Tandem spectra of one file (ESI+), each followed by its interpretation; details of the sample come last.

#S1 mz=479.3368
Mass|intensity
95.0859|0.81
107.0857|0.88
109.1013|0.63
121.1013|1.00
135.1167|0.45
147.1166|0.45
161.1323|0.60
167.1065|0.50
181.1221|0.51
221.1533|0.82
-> Low-mass fragments fit 161.1323 C12H17+, 147.1166 C11H15+, 135.1167 C10H15+, 109.1013 C8H13+, 107.0857 C8H11+, 95.0859 C7H11+. RT 189 s.

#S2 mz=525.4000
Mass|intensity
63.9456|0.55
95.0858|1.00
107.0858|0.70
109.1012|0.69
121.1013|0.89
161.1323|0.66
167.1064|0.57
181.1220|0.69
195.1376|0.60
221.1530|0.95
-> Low-mass fragments fit 161.1323 C12H17+, 109.1012 C8H13+, 107.0858 C8H11+, 95.0858 C7H11+. RT 189 s.

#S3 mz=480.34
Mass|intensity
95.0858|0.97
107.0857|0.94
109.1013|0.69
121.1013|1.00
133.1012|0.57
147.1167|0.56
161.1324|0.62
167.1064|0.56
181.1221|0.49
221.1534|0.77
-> Ion formula probably C28H47O6+. What was isolated is the M+1 isotope of that ion. RT 189 s.

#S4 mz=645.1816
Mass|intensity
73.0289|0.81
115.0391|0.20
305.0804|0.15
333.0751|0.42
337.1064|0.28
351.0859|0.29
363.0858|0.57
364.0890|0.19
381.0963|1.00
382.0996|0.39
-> Low-mass fragments fit 115.0391 C5H7O3+, 73.0289 C3H5O2+. RT 190 s.

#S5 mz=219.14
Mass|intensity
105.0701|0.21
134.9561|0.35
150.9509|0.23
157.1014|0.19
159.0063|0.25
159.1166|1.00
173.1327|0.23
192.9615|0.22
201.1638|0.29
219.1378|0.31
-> Low-mass fragments fit 173.1327 C13H17+, 157.1014 C12H13+, 105.0701 C8H9+. RT 197 s.

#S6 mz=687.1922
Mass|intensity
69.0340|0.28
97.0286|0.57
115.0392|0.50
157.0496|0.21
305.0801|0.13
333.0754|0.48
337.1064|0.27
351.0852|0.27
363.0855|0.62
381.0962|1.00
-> Low-mass fragments fit 157.0496 C7H9O4+, 115.0392 C5H7O3+, 97.0286 C5H5O2+, 69.0340 C4H5O+. RT 205 s.

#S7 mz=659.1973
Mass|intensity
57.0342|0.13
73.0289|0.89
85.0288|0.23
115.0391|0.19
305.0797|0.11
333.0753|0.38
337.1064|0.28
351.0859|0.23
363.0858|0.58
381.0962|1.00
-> Low-mass fragments fit 115.0391 C5H7O3+, 85.0288 C4H5O2+, 73.0289 C3H5O2+. RT 210 s.

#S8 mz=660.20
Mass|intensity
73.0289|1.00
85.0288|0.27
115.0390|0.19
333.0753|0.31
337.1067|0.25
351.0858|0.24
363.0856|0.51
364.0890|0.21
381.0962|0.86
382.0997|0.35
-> Likely formula C32H34O15 ([M+H]+, ion C32H35O15+). What was isolated is the M+1 isotope of that ion. RT 211 s.

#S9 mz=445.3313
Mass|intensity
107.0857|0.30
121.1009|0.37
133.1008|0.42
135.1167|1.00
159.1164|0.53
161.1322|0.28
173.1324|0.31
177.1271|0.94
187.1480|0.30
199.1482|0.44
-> Low-mass fragments fit 173.1324 C13H17+, 135.1167 C10H15+, 107.0857 C8H11+. RT 212 s.

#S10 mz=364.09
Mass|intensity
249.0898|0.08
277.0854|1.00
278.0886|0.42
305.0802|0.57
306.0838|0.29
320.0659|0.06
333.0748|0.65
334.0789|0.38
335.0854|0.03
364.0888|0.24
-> The ion is C21H15O6+. What was isolated is the M+1 isotope of that ion. RT 216 s.

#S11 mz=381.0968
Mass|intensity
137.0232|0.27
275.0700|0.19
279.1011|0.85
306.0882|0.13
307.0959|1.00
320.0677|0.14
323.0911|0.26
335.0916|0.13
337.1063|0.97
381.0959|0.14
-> Low-mass fragments fit 137.0232 C7H5O3+. RT 217 s.

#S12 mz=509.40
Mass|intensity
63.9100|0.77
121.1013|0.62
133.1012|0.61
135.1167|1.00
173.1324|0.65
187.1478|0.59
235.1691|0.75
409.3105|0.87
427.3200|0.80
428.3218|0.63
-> Low-mass fragments fit 173.1324 C13H17+, 135.1167 C10H15+, 133.1012 C10H13+. RT 218 s.

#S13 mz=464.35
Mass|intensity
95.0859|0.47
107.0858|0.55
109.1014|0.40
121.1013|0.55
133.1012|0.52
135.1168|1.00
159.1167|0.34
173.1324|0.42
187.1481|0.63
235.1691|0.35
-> Low-mass fragments fit 173.1324 C13H17+, 159.1167 C12H15+, 135.1168 C10H15+, 133.1012 C10H13+, 109.1014 C8H13+, 107.0858 C8H11+, 95.0859 C7H11+. RT 218 s.

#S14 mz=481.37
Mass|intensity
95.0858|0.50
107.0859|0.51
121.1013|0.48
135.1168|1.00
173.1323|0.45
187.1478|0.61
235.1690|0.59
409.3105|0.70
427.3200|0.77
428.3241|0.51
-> Ion formula probably C28H50NO5+. What was isolated is the M+1 isotope of that ion. RT 219 s.

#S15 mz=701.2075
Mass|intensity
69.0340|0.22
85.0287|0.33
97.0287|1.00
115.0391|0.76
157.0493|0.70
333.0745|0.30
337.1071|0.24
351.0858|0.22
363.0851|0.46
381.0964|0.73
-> Low-mass fragments fit 115.0391 C5H7O3+, 97.0287 C5H5O2+, 85.0287 C4H5O2+, 69.0340 C4H5O+. RT 228 s.

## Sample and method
Source: Euphorbiaceae
Instrument: Q-Exactive Plus
Preparation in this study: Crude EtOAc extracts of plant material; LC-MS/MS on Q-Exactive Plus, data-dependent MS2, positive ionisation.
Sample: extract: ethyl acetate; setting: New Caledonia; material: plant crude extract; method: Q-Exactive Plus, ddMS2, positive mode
Project: New Caledonian Euphorbiaceae part2
Repository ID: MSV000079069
